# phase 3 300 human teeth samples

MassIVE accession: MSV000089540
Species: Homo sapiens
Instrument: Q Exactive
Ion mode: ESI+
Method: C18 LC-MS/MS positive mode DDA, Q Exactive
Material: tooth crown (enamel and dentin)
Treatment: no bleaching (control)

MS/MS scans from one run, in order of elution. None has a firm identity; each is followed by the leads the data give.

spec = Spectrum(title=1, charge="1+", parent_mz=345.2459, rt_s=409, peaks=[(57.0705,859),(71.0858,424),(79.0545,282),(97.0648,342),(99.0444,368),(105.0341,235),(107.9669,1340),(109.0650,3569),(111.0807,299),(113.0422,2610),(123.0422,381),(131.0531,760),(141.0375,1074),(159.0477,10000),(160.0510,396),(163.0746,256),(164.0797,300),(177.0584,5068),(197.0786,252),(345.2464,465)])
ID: Formula candidates: C19H37O3S+ (score 0.51, explains 83%). Assuming C19H37O3S+: peaks explained: 177.0584 C7H13O3S+, 159.0477 C7H11O2S+, 141.0375 C7H9OS+, 131.0531 C6H11OS+, 113.0422 C6H9S+, 109.0650 C7H9O+, 71.0858 C5H11+, 57.0705 C4H9+.

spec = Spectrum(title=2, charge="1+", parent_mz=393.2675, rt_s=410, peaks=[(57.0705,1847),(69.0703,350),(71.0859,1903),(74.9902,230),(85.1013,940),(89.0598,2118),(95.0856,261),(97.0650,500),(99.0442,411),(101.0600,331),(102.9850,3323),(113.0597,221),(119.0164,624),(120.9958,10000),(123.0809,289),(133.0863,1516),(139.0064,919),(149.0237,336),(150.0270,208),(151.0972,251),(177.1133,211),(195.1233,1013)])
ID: Tentative composition C20H41O5S+.
Fragment ions: 57.0705 C4H9+ | 71.0859 C5H11+ | 85.1013 C6H13+ | 97.0650 C6H9O+ | 99.0442 C5H7O2+ | 102.9850 C3H3O2S+ | 119.0164 C4H7O2S+ | 120.9958 C3H5O3S+ | 139.0064 C3H7O4S+ | 195.1233 C8H19O5+

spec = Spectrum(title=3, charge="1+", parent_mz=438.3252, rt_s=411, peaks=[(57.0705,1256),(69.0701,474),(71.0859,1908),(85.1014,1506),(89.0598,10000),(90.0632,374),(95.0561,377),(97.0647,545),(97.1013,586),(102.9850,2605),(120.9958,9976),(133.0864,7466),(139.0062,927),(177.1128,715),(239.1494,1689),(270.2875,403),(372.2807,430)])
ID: Small ions: 133.0864 C6H13O3+, 97.1013 C7H13+, 97.0647 C6H9O+, 89.0598 C4H9O2+, 85.1014 C6H13+, 71.0859 C5H11+, 57.0705 C4H9+. Commonly read as 133.0864 (polyethylene glycol unit), 89.0598 (polyethylene glycol unit), though other structures fit. Formula candidates: C22H48NO5S+ (score 0.38, explains 83%).
